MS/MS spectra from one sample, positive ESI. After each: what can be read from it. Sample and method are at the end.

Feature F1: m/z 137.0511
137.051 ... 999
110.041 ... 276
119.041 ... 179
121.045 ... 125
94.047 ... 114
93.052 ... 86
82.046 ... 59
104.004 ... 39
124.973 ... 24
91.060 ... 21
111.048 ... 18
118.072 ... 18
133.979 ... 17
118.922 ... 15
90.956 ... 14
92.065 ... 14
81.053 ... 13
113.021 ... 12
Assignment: Neutral losses: H2O to 119.041, HCN to 110.041, HNCO to 94.047. Formula: undetermined. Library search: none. RT = 0.7 min

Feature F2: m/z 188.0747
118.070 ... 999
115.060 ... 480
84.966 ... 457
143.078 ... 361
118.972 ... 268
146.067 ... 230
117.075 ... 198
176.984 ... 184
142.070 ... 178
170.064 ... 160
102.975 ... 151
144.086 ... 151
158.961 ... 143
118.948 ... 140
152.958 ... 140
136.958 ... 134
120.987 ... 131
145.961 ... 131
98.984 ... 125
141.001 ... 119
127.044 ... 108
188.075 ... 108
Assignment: Neutral losses: H2O to 170.064, CO2 to 144.086, CH2O2 to 142.070. Formula: undetermined. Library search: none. RT = 1.5 min

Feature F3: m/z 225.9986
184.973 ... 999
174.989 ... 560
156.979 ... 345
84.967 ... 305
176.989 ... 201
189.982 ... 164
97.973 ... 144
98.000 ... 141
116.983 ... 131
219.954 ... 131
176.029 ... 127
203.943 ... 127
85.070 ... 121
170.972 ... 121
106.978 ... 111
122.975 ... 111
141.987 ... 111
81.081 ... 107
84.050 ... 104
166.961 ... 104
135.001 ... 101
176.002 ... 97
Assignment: Candidate ion formulas, none certain: C9H8NO2S2+ (45% of fragment height). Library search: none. RT = 1.7 min

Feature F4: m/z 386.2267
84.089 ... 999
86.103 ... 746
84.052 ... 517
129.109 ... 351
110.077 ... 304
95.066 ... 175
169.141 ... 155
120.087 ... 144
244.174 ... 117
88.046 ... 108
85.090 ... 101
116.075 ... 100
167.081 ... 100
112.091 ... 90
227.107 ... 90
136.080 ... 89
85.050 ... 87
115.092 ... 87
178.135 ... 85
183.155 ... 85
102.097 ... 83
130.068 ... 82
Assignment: Formula: undetermined. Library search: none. RT = 2.4 min

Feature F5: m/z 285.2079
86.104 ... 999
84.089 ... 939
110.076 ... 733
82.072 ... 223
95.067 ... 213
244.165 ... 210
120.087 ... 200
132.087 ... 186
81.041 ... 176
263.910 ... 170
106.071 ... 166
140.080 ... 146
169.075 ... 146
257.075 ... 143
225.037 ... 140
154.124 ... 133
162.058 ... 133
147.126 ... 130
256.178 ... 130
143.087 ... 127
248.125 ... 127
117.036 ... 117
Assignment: Formula: undetermined. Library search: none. RT = 2.4 min

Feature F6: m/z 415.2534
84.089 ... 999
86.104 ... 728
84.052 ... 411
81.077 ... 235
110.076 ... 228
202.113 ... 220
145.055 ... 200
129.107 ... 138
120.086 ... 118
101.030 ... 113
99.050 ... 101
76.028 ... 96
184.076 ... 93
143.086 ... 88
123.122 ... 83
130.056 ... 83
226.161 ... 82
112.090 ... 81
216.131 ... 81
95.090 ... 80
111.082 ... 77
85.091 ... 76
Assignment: Formula: undetermined. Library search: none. RT = 2.5 min

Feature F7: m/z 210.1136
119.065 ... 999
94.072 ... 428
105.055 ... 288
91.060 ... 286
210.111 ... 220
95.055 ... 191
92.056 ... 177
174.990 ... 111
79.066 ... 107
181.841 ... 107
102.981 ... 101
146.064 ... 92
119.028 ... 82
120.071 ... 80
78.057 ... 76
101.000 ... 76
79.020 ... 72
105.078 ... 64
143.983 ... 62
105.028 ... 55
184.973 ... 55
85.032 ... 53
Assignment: Formula: undetermined. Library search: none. RT = 2.5 min

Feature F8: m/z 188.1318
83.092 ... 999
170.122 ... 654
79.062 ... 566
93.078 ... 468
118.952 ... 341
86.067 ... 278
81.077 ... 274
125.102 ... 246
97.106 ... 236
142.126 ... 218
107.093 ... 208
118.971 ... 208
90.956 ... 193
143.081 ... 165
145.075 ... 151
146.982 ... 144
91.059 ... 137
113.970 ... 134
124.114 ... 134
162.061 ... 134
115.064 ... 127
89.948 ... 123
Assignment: Neutral losses: H2O to 170.122, CH2O2 to 142.126. Formula: undetermined. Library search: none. RT = 2.5 min

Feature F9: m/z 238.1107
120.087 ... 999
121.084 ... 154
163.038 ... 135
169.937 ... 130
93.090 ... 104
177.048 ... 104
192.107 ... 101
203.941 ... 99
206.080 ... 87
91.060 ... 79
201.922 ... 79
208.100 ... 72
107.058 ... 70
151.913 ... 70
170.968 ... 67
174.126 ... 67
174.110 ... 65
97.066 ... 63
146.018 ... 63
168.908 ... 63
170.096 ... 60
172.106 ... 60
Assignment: Neutral losses: CH2O2 to 192.107. Formula: undetermined. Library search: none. RT = 2.6 min

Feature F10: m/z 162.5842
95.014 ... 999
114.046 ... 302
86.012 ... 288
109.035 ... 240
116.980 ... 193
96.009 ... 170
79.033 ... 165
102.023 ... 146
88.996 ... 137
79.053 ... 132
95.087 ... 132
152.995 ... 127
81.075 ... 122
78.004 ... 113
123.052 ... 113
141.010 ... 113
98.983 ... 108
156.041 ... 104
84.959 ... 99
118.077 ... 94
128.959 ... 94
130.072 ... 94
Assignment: Formula: undetermined. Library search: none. RT = 3.1 min

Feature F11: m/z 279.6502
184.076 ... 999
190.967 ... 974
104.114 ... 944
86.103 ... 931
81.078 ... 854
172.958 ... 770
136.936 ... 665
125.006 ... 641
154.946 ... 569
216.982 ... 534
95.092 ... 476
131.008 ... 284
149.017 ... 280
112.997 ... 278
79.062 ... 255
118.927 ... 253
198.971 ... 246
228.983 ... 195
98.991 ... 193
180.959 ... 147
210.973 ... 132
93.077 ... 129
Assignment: Formula: undetermined. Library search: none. RT = 3.4 min

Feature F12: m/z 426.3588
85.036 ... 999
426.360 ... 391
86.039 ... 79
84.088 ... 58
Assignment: Ion formula C25H48NO4+; adduct and structure open. RT = 3.6 min

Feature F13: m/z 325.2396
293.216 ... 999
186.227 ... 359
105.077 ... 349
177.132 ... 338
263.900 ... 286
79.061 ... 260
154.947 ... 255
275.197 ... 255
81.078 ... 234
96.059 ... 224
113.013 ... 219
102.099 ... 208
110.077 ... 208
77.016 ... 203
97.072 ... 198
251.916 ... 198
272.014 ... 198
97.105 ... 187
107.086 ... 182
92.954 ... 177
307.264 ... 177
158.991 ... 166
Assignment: Neutral losses: CH4O to 293.216. Formula: undetermined. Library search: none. RT = 3.8 min

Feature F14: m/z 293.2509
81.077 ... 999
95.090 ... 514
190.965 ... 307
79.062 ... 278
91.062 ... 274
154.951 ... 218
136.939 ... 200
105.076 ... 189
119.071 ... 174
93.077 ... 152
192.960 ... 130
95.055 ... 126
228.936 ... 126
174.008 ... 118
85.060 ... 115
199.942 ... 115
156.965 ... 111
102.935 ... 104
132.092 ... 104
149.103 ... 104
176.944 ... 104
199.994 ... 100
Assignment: Formula: undetermined. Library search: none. RT = 4.0 min

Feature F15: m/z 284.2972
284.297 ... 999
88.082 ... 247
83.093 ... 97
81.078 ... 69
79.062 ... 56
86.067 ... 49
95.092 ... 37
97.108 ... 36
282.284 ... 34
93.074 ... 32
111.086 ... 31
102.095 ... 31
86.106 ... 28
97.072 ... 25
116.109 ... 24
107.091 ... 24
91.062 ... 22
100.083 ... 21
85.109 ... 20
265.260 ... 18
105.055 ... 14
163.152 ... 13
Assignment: Formula: undetermined. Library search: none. RT = 4.4 min

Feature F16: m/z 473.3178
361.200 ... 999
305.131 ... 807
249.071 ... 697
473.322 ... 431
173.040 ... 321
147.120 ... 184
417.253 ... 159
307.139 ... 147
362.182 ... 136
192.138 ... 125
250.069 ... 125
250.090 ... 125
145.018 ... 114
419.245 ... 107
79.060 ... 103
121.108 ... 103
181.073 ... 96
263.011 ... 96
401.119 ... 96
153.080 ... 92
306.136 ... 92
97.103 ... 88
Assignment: Ion formula C29H46O3P+; adduct and structure open. This scan alone may not settle the call. RT = 4.8 min

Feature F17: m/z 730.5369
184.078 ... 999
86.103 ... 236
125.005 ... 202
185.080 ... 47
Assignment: C40H77NO8P+; most likely C40H76NO8P as [M+H]+. No structure assigned. Class: Glycerophospholipids. This scan alone may not settle the call. RT = 4.9 min.
Peak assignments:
- 184.078 C12H10NO+

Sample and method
Organism: Mus musculus
Instrument: impact
Material: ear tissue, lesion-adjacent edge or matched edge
Treatment: uninfected control
Extract: aqueous (50% methanol)
Time: 8 weeks post-infection
Study: Leishmania major ear infection Apr 2017
Keywords: cutaneous leishmaniasis, ear
